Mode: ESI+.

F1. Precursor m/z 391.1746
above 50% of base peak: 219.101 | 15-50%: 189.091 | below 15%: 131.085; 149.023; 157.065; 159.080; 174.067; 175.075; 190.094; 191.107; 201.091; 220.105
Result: [M+H]+ of C21H26O7; a weak lead is 5-Methoxy-(+)-isolariciresinol, COc1cc2c(cc1O)C(c1cc(OC)c(O)c(OC)c1)C(CO)C(CO)C2 or something close to it. Likely class: Aryltetralin lignans. Retention time: 529 s.
Peaks:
- 149.023 = C8H5O3+
- 159.080 = C11H11O+
- 189.091 = C12H13O2+
- 201.091 = C13H13O2+ (C8H14O5 lost)
- 219.101 = C13H15O3+ (C8H12O4 lost)
Structure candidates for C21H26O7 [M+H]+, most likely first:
- 5-Methoxy-(+)-isolariciresinol, COc1cc2c(cc1O)C(c1cc(OC)c(O)c(OC)c1)C(CO)C(CO)C2 (35%)
- 5'-Methoxylariciresinol, COc1cc(CC2COC(c3cc(OC)c(O)c(OC)c3)C2CO)ccc1O (4%)
- 8-methoxyisolariciresinol, COc1cc(C2c3c(cc(OC)c(O)c3OC)CC(CO)C2CO)ccc1O (4%)
- none of these (57%)

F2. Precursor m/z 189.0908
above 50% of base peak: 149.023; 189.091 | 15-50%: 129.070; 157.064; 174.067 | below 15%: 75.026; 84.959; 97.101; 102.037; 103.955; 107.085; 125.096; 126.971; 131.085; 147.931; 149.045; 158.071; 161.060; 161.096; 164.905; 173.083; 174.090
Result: Composition C12H13O2+; not identified further. Retention time: 530 s.
Peaks:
- 129.070 = C10H9+ (C2H4O2 lost)
- 157.064 = C11H9O+ (CH4O lost)
- 161.060 = C10H9O2+ (C2H4 lost)
- 161.096 = C11H13O+ (CO lost)
- 174.067 = C11H10O2+•
- 189.091 = C12H13O2+ precursor

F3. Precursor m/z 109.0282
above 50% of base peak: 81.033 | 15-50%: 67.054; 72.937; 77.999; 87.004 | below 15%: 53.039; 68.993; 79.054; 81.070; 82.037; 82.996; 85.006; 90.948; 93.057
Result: Composition C6H5O2+; not identified further. Retention time: 530 s.

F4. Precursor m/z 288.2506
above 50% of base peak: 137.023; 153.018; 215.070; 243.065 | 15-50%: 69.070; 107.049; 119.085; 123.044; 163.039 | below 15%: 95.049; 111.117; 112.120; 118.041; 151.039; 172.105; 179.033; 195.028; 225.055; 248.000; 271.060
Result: Fragments with one fitting formula: 69.070 C5H9+. Retention time: 530 s.

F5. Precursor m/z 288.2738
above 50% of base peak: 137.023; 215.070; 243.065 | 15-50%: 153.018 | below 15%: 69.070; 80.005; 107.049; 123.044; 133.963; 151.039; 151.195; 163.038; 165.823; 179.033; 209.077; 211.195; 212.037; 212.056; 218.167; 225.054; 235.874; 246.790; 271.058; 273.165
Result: Fragments with one fitting formula: 69.070 C5H9+. Retention time: 531 s.

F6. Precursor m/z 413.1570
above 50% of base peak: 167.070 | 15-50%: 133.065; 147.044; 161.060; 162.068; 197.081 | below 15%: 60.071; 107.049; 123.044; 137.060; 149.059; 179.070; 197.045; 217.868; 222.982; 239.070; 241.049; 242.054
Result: Tentative composition C21H26NaO7+. This ion alone may not settle the call. Retention time: 534 s.
Peaks:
- 107.049 = C7H7O+
- 123.044 = C7H7O2+
- 133.065 = C9H9O+
- 137.060 = C8H9O2+
- 147.044 = C9H7O2+
- 149.059 = C9H9O2+
- 161.060 = C10H9O2+
- 162.068 = C10H10O2+•
- 167.070 = C9H11O3+
- 179.070 = C10H11O3+
- 197.045 = C9H9O5+
- 197.081 = C10H13O4+
- 239.070 = C15H11O3+ (C6H15NaO4 lost)
- 241.049 = C14H9O4+ (C7H17NaO3 lost)

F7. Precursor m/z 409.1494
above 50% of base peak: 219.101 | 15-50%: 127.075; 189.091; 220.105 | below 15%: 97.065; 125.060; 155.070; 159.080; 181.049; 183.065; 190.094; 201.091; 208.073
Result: C20H25O9+; most likely C20H24O9 as [M+H]+. No structure assigned. Retention time: 535 s.
Peaks:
- 127.075 = C7H11O2+
- 155.070 = C8H11O3+
- 181.049 = C9H9O4+
- 183.065 = C9H11O4+
- 189.091 = C12H13O2+
- 201.091 = C13H13O2+
- 219.101 = C13H15O3+ (C7H10O6 lost)

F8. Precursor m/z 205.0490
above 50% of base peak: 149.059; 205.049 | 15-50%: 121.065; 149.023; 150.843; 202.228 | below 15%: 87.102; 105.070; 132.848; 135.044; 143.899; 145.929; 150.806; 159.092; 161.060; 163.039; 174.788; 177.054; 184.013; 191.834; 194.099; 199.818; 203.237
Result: Tentative composition C11H9O4+. Retention time: 536 s.
Peaks:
- 105.070 = C8H9+ (C3O4 lost)
- 121.065 = C8H9O+ (C3O3 lost)
- 135.044 = C8H7O2+ (C3H2O2 lost)
- 149.023 = C8H5O3+ (C3H4O lost)
- 149.059 = C9H9O2+ (C2O2 lost)
- 161.060 = C10H9O2+ (CO2 lost)
- 163.039 = C9H7O3+ (C2H2O lost)
- 177.054 = C10H9O3+ (CO lost)
- 205.049 = C11H9O4+ precursor

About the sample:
The study covers: Aspergillaceae sp., Meruliaceae sp.
Acquired on: Q Exactive Plus
Study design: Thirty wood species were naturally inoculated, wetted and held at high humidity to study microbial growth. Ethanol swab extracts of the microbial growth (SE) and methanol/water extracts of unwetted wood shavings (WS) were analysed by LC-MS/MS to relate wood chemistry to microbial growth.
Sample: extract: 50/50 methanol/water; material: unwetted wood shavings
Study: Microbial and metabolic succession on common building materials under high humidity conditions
